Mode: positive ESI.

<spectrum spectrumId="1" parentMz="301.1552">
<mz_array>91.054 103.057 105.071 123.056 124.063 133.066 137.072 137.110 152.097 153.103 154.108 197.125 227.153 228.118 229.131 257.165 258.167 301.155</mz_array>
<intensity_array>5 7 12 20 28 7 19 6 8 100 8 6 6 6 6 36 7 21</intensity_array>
<annotation>"C7H7+" "" "C8H9+" "C6H7N2O+" "" "C9H9O+" "C7H9N2O+" "" "" "C8H13N2O+" "" "" "" "" "" "C16H21N2O+ (loss of CO2)" "" "C17H21N2O3+ (precursor)"</annotation>
</spectrum>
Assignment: Tentative composition C17H21N2O3+. Retention 5.4 min.

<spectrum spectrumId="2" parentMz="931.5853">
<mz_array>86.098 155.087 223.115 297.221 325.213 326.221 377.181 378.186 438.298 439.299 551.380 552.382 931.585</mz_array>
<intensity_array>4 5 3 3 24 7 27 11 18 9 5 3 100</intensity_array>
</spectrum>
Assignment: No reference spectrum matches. No formula scored well. Low-mass fragments fit 155.087 C12H11+, 86.098 C5H12N+. Retention 6.5 min.

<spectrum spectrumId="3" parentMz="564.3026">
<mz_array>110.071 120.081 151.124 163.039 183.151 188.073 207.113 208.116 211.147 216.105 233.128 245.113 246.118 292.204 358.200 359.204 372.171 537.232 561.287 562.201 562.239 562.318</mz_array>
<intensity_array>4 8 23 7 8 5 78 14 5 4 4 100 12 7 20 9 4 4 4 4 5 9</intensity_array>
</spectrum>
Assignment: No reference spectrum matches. No formula scored well. Low-mass fragments fit 151.124 C9H15N2+, 120.081 C8H10N+. Retention 4.7 min.

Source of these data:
Source: Coffea arabica
Acquired on: maXis
Extract: ethanol-water (9:1)
Latitude and longitude as deposited: 32.87 N, 117.23 W
Coffee form: ground
Method: C18 reverse phase UHPLC, maXis Impact HD, ESI positive
Material: brewed liquid coffee
Title: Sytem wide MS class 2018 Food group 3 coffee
Tags: coffee, food, GFOP
